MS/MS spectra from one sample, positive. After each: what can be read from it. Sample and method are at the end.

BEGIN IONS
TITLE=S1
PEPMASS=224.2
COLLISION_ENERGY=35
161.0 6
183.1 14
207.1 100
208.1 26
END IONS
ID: Likely siloxane background ion. A better scan would help confirm this. RT 25.4 min.

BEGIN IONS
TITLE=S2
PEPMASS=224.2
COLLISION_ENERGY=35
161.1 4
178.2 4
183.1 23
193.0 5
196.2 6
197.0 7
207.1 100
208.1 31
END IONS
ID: Likely siloxane background ion. A better scan would help confirm this. RT 25.4 min.

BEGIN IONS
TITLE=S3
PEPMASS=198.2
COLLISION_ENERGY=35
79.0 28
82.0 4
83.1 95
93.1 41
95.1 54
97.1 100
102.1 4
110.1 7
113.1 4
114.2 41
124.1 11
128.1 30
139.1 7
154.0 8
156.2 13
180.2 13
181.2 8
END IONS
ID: Best ion formula, uncertain: C12H24NO+. This spectrum alone may not be enough to confirm it. The spectrum may be mixed. RT 25.5 min.

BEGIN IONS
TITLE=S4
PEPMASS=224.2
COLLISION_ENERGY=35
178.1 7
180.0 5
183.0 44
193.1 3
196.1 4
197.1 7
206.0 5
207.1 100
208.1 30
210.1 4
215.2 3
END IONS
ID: Best ion formula, uncertain: C10H26NO4+. This ion alone may not settle the call. RT 25.6 min.

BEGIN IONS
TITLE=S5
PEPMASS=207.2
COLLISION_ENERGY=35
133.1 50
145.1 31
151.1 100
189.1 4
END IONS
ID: Best ion formula, uncertain: C10H23O4+. A better scan would help confirm this. RT 25.6 min.

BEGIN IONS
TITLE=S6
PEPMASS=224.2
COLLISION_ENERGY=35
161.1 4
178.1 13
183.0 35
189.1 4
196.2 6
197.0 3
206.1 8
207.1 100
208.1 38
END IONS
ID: Best ion formula, uncertain: C10H26NO4+. This ion alone may not settle the call. RT 25.8 min.

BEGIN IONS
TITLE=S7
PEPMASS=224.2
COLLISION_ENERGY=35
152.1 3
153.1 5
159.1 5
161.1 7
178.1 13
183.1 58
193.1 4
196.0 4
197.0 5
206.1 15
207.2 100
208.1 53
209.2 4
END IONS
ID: Best ion formula, uncertain: C10H26NO4+. This ion alone may not settle the call. RT 25.8 min.

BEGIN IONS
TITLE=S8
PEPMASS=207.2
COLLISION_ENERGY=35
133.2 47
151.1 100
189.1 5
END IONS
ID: Best ion formula, uncertain: C10H23O4+. A better scan would help confirm this. RT 25.8 min.

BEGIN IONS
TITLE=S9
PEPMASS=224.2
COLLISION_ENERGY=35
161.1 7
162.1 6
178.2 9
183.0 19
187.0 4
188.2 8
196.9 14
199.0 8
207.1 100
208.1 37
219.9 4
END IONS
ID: Best ion formula, uncertain: C10H26NO4+. This ion alone may not settle the call. RT 25.9 min.

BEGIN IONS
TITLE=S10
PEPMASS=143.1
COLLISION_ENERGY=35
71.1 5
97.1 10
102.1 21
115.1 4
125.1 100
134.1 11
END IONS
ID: Best ion formula, uncertain: C7H15N2O+. A better scan would help confirm this. RT 26.0 min.

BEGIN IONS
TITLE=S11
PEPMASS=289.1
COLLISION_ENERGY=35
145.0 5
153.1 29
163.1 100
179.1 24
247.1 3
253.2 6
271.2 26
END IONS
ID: Best ion formula, uncertain: C15H13O6+. A better scan would help confirm this. RT 26.1 min.

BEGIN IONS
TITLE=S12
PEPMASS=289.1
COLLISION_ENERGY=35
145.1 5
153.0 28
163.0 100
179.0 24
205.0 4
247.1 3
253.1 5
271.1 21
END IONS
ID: Composition C15H13O6+; not identified further. A better scan would help confirm this. RT 26.1 min.

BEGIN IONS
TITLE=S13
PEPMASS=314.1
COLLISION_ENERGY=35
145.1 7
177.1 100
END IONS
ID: Best ion formula, uncertain: C18H20NO4+. A better scan would help confirm this. RT 26.1 min.

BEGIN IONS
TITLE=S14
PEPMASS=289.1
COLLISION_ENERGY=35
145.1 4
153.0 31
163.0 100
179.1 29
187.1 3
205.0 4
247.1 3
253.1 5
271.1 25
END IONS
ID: Best ion formula, uncertain: C15H13O6+. A better scan would help confirm this. RT 26.2 min.

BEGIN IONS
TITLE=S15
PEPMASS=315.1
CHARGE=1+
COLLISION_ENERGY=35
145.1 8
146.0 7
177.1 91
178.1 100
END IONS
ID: Best ion formula, uncertain: C18H20NO4+. The selected precursor is its M+1 isotope peak. RT 26.2 min.

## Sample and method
The study covers: Solanum lycopersicum, Solanum peruvianum, Solanum pennellii, Solanum galapagense
MS platform: LTQ-FT (Thermo Fisher Scientific)
This injection: cultivar: LA1408; organism: Solanum galapagense; tissue: fruit
Title: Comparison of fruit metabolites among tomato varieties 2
